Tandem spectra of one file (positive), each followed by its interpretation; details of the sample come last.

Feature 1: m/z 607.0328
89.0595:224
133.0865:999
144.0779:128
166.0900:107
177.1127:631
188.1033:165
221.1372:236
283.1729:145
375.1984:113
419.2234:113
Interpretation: Small ions: 133.0865 C6H13O3+, 89.0595 C4H9O2+. Possible markers: 133.0865 (polyethylene glycol unit), 89.0595 (polyethylene glycol unit). Retention time: 203 s.

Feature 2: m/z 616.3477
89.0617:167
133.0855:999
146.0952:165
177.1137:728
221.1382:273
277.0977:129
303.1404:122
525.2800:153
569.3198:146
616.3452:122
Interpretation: Precursor loses C3H9NO2 to 525.2800. Retention time: 205 s.

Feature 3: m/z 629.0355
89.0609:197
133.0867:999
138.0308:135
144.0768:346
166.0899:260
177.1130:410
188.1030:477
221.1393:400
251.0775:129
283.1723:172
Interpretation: Small ions: 144.0768 C5H10N3O2+, 133.0867 C6H13O3+. Possible markers: 133.0867 (polyethylene glycol unit). Retention time: 206 s.

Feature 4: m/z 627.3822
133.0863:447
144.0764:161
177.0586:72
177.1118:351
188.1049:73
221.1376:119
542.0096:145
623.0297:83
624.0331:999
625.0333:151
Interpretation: Small ions: 144.0764 C5H10N3O2+, 133.0863 C6H13O3+. Possible markers: 133.0863 (polyethylene glycol unit). Retention time: 206 s.

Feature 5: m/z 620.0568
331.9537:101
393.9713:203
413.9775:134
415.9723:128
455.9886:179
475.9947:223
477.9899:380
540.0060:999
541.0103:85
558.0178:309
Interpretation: Reads as inorganic or metal-containing ion. Retention time: 206 s.

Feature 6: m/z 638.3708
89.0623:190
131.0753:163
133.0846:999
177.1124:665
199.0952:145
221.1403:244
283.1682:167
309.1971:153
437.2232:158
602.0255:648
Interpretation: Unknown. Retention time: 207 s.

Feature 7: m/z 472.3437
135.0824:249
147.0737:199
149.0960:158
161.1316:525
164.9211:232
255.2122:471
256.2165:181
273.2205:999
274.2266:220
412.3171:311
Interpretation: Tentative composition C29H46NO4+. Retention time: 210 s.

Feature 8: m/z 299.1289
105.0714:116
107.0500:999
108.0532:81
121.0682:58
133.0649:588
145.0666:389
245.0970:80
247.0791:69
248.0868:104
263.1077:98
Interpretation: Composition C18H19O4+; not identified further. A better scan would help confirm this. Retention time: 211 s.
Peak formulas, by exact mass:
- 107.0500 C7H7O+
- 133.0649 C9H9O+
- 245.0970 C18H13O+ (3 H2O lost)
- 263.1077 C18H15O2+ (2 H2O lost)
Chance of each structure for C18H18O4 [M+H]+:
- Enterolactone, O=C1OCC(Cc2cccc(O)c2)C1Cc1cccc(O)c1: 0.24
- 3,4-bis[(4-hydroxyphenyl)methyl]oxolan-2-one, O=C1OCC(Cc2ccc(O)cc2)C1Cc1ccc(O)cc1: 0.07
- not listed: 0.69

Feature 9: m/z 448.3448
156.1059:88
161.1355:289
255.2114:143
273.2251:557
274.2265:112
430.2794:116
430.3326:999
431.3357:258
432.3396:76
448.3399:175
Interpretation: Composition C27H46NO4+; not identified further. A better scan would help confirm this. Retention time: 212 s.

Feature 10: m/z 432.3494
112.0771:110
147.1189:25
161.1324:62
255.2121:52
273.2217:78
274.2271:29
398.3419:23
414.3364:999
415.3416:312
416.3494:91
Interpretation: C27H46NO3+; most likely C27H45NO3 as [M+H]+. No structure assigned. A better scan would help confirm this. Retention time: 214 s.
Peak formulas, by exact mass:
- 161.1324 C12H17+
- 255.2121 C19H27+
- 273.2217 C19H29O+
- 414.3364 C27H44NO2+ (H2O lost)
Chance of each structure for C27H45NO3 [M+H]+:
- CC1CNC2(OC3CC4C5CCC6CC(O)CCC6(C)C5CCC4(C)C3C2C)C(O)C1: 0.16
- Peimine, CC1CCC2N(C1)CC1C3CC4C(CC(O)C5CC(O)CCC54C)C3CCC1C2(C)O: 0.08
- CC1CNC2C(C)C3C(CC4C5CCC6CC(O)CCC6(C)C5CCC43C)OC2(O)C1: 0.08
- CC1CNC2(CC1O)OC1CC3C4CCC5CC(O)CCC5(C)C4CCC3(C)C1C2C: 0.04
- not listed: 0.64

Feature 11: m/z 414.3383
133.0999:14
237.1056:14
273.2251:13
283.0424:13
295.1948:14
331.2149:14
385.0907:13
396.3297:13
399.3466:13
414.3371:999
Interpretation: Tentative composition C27H44NO2+. Retention time: 214 s.

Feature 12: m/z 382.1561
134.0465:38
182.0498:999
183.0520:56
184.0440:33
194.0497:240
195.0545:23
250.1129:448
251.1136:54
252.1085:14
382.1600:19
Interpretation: Likely CSc1nc(NCC=C(C)C)c2ncn(C3OC(CO)C(O)C3O)c2n1 (C16H23N5O4S, [M+H]+). Likely class: Purine nucleosides. Retention time: 215 s.
Peak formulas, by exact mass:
- 182.0498 C6H8N5S+
- 194.0497 C7H8N5S+
- 250.1129 C11H16N5S+
Chance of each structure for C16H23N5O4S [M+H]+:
- CSc1nc(NCC=C(C)C)c2ncn(C3OC(CO)C(O)C3O)c2n1: 0.74
- not listed: 0.26

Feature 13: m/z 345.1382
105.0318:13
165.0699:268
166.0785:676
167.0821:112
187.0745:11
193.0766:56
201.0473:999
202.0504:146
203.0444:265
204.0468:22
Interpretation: Likely De(carboxymethoxy) cetirizine acetic acid, O=C(O)CN1CCN(C(c2ccccc2)c2ccc(Cl)cc2)CC1 (C19H21ClN2O2, [M+H]+). Likely class: Benzene and substituted derivatives. Retention time: 217 s.
Peak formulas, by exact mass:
- 165.0699 C13H9+
- 166.0785 C13H10+•
- 193.0766 C13H9N2+
- 201.0473 C13H10Cl+
Chance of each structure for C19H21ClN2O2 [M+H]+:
- De(carboxymethoxy) cetirizine acetic acid, O=C(O)CN1CCN(C(c2ccccc2)c2ccc(Cl)cc2)CC1: 0.78
- not listed: 0.22

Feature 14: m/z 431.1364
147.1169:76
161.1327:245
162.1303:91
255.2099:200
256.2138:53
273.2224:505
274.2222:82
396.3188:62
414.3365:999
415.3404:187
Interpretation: Composition C20H25ClN2NaO5+; not identified further. This ion alone may not settle the call. Some main peaks are unassigned, so the spectrum may be mixed. Retention time: 220 s.

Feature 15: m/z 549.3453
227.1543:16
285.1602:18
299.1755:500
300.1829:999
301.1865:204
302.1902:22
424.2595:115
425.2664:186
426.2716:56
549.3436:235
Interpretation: C32H45N4O4+; most likely C32H44N4O4 as [M+H]+. No structure assigned. A better scan would help confirm this. Retention time: 221 s.
Peak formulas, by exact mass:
- 299.1755 C18H23N2O2+
- 300.1829 C18H24N2O2+•
- 424.2595 C25H34N3O3+
- 425.2664 C25H35N3O3+•
- 549.3436 C32H45N4O4+ (precursor)

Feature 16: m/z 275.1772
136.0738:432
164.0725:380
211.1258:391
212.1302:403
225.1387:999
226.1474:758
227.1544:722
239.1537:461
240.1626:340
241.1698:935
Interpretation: Likely calcium adduct ion: CaC13H28N2Na+. Retention time: 221 s.

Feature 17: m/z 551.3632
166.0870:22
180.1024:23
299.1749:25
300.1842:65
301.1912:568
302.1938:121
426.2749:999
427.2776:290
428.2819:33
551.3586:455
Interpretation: Tentative composition C32H47N4O4+. Retention time: 226 s.
Peak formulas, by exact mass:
- 301.1912 C18H25N2O2+
- 426.2749 C25H36N3O3+
- 551.3586 C32H47N4O4+ (precursor)

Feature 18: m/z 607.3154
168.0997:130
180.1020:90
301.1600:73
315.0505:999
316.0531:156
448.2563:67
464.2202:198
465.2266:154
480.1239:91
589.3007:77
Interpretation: C33H43N4O7+; most likely C33H42N4O7 as [M+H]+. No structure assigned. Retention time: 228 s.
Peak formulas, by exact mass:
- 180.1020 C10H14NO2+
- 301.1600 C22H21O+
- 465.2266 C28H33O6+
- 589.3007 C33H41N4O6+ (H2O lost)

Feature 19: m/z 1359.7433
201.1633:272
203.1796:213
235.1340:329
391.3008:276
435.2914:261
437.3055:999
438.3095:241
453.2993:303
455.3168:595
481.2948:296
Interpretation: Likely Coreanoside F1, CC1CCC2(C(=O)OC3OC(CO)C(O)C(O)C3O)CCC3(C)C(=CCC4C5(C)CC(O)C(O)C(C)(C(=O)OC6C(O)CC7(C)C(CCC8(C)C7CC=C7C9C(C(=O)OC%10OC(CO)C(O)C(O)C%10O)(CCC(C)C9(C)O)CCC78C)C6(CO)C(=O)O)C5CCC43C)C2C1(C)O or a close isomer (C72H110O24, [M+H]+). Retention time: 230 s.
Peak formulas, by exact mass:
- 201.1633 C15H21+
- 203.1796 C15H23+
- 235.1340 C14H19O3+
- 391.3008 C28H39O+
- 435.2914 C29H39O3+
- 437.3055 C29H41O3+
- 453.2993 C29H41O4+
- 455.3168 C29H43O4+
- 481.2948 C30H41O5+
Chance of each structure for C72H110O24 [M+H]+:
- Coreanoside F1, CC1CCC2(C(=O)OC3OC(CO)C(O)C(O)C3O)CCC3(C)C(=CCC4C5(C)CC(O)C(O)C(C)(C(=O)OC6C(O)CC7(C)C(CCC8(C)C7CC=C7C9C(C(=O)OC%10OC(CO)C(O)C(O)C%10O)(CCC(C)C9(C)O)CCC78C)C6(CO)C(=O)O)C5CCC43C)C2C1(C)O: 0.26
- CC1(C)CCC2(C(=O)OC3OC(CO)C(O)C(O)C3O)CCC3(C)C(=CCC4C5(C)CC(O)C(O)C(C)(C(=O)OC6C(O)CC7(C)C(CCC8(C)C7CC=C7C9C(O)C(C)(C)CCC9(C(=O)OC9OC(CO)C(O)C(O)C9O)CCC78C)C6(CO)C(=O)O)C5CCC43C)C2C1O: 0.07
- not listed: 0.67

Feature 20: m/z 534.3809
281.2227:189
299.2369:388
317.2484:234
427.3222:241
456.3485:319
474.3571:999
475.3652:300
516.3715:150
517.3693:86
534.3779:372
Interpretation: C31H52NO6+; most likely C31H51NO6 as [M+H]+. No structure assigned. Retention time: 231 s.
Peak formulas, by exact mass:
- 299.2369 C21H31O+
- 317.2484 C21H33O2+
- 427.3222 C28H43O3+
- 456.3485 C29H46NO3+ (C2H6O3 lost)
- 474.3571 C29H48NO4+ (C2H4O2 lost)
- 475.3652 C29H49NO4+•
- 516.3715 C31H50NO5+ (H2O lost)
- 534.3779 C31H52NO6+ (precursor)

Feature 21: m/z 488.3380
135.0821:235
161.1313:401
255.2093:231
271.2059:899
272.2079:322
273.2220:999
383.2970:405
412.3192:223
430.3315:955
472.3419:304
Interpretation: C29H46NO5+; most likely C29H45NO5 as [M+H]+. No structure assigned. Likely class: Steroids and steroid derivatives. A better scan would help confirm this. Retention time: 234 s.
Peak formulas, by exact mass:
- 271.2059 C19H27O+
- 273.2220 C19H29O+
- 430.3315 C27H44NO3+ (C2H2O2 lost)

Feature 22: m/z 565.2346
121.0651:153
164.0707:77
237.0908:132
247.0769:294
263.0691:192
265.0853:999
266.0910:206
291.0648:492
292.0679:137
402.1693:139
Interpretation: [M+H]+ of C34H32N2O6; a weak lead is O=C(C=Cc1ccc2c(c1)C(C(=O)NCCc1ccc(O)cc1)C(c1ccc(O)cc1)O2)NCCc1ccc(O)cc1 or something close to it. Likely class: 2-arylbenzofuran flavonoids. Retention time: 240 s.
Peak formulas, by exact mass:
- 121.0651 C8H9O+
- 164.0707 C9H10NO2+
- 237.0908 C16H13O2+
- 247.0769 C17H11O2+
- 265.0853 C17H13O3+
- 291.0648 C18H11O4+
- 402.1693 C25H24NO4+
Chance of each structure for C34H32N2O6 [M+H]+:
- O=C(C=Cc1ccc2c(c1)C(C(=O)NCCc1ccc(O)cc1)C(c1ccc(O)cc1)O2)NCCc1ccc(O)cc1: 0.44
- not listed: 0.56

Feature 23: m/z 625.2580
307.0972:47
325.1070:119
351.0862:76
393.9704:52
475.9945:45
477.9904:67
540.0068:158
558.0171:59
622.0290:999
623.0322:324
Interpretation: Composition C36H37N2O8+; not identified further. Some main peaks are unassigned, so the spectrum may be mixed. Retention time: 244 s.

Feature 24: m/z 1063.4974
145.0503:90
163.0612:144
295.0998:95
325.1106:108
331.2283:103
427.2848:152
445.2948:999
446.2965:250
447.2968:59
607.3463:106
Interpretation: C50H79O24+; most likely C50H78O24 as [M+H]+. No structure assigned. Likely class: Steroids and steroid derivatives. Retention time: 248 s.
Peak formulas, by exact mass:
- 145.0503 C6H9O4+
- 163.0612 C6H11O5+
- 331.2283 C21H31O3+
- 427.2848 C27H39O4+
- 445.2948 C27H41O5+
- 607.3463 C33H51O10+
Chance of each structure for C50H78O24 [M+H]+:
- CC1CCC2(OC1)OC1CC3C4CCC5CC(OC6OC(CO)C(OC7OC(CO)C(O)C(OC8OCC(O)C(O)C8O)C7OC7OC(CO)C(O)C(O)C7O)C(O)C6O)C(O)CC5(C)C4=CC(=O)C3(C)C1C2C: 0.30
- not listed: 0.70

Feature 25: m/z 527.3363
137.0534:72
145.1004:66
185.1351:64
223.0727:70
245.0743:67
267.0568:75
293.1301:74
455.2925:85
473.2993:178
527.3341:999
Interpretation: Tentative composition C30H48NaO6+. A better scan would help confirm this. Retention time: 249 s.

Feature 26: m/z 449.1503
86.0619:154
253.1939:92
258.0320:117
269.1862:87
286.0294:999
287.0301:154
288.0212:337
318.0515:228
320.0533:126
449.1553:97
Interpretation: Composition C22H26ClN2O6+; not identified further. A better scan would help confirm this. Retention time: 261 s.

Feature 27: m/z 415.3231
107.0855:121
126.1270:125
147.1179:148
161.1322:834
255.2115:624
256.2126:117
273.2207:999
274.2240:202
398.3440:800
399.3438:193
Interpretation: Composition C27H43O3+; not identified further. A better scan would help confirm this. Retention time: 266 s.
Peak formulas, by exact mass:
- 107.0855 C8H11+
- 147.1179 C11H15+
- 161.1322 C12H17+
- 255.2115 C19H27+
- 273.2207 C19H29O+
Chance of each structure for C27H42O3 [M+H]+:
- diosgenin, CC1CCC2(OC1)OC1CC3C4CC=C5CC(O)CCC5(C)C4CCC3(C)C1C2C: 0.15
- 3beta-HYDROXYISOALLOSPIROST-9(11)-ENE, CC1CCC2(OC1)OC1CC3C4CCC5CC(O)CCC5(C)C4=CCC3(C)C1C2C: 0.07
- not listed: 0.78

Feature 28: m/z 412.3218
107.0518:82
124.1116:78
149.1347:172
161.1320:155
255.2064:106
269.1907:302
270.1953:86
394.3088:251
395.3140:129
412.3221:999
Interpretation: Composition C27H42NO2+; not identified further. A better scan would help confirm this. Retention time: 269 s.

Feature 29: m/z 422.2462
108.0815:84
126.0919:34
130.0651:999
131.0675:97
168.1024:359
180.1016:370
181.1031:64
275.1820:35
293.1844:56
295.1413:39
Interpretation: C25H32N3O3+; most likely C25H31N3O3 as [M+H]+. No structure assigned. Retention time: 271 s.
Peak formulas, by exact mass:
- 108.0815 C7H10N+
- 130.0651 C9H8N+
- 168.1024 C9H14NO2+
- 180.1016 C10H14NO2+

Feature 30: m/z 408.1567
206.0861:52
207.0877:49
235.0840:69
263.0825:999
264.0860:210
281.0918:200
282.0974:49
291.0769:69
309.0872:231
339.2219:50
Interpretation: C22H22N3O5+; most likely C22H21N3O5 as [M+H]+. No structure assigned. Retention time: 272 s.
Peak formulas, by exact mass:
- 263.0825 C16H11N2O2+
- 281.0918 C16H13N2O3+
- 291.0769 C17H11N2O3+
- 309.0872 C17H13N2O4+ (C5H9NO lost)
Chance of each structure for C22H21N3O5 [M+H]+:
- CC(C)C(NC(=O)c1cc2c([nH]c3ccccc32)c(-c2ccc(CO)o2)n1)C(=O)O (in silico): 0.23
- not listed: 0.77

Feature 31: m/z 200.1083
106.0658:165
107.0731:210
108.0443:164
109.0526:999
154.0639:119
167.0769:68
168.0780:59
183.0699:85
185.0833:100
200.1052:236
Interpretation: C13H14NO+; most likely C13H13NO as [M+H]+. No structure assigned. Likely class: Benzene and substituted derivatives. A better scan would help confirm this. Retention time: 273 s.
Peak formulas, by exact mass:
- 106.0658 C7H8N+ (C6H6O lost)
- 107.0731 C7H9N+•
- 108.0443 C6H6NO+ (C7H8 lost)
- 109.0526 C6H7NO+•
- 185.0833 C12H11NO+•
- 200.1052 C13H14NO+ (precursor)

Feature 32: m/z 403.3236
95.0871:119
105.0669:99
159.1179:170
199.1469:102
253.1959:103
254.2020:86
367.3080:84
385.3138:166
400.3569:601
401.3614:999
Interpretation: Composition C26H43O3+; not identified further. A better scan would help confirm this. Some main peaks are unassigned, so the spectrum may be mixed. Retention time: 274 s.

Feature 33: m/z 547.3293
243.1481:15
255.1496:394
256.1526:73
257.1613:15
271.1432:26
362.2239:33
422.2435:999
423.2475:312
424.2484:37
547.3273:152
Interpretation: C32H43N4O4+; most likely C32H42N4O4 as [M+H]+. No structure assigned. Likely class: Tetrapyrroles and derivatives. Retention time: 276 s.
Peak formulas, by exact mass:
- 255.1496 C16H19N2O+
- 422.2435 C25H32N3O3+
- 547.3273 C32H43N4O4+ (precursor)

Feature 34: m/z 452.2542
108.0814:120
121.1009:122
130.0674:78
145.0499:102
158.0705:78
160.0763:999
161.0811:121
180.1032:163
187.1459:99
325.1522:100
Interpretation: Tentative composition C26H34N3O4+. A better scan would help confirm this. Retention time: 281 s.
Peak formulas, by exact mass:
- 108.0814 C7H10N+
- 121.1009 C9H13+
- 145.0499 C6H9O4+
- 158.0705 C9H8N3+
- 160.0763 C10H10NO+

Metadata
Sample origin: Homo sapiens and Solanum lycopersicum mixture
Mass spectrometer: maXis
Study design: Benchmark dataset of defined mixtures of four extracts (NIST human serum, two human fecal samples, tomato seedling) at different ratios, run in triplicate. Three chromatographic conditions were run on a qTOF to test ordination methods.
This injection: serum percent: 40; extract: 70/30 methanol/water, SPE Oasis HLB; material: mixture of human serum (NIST SRM 1950), human fecal extracts and tomato seedling extract
Title: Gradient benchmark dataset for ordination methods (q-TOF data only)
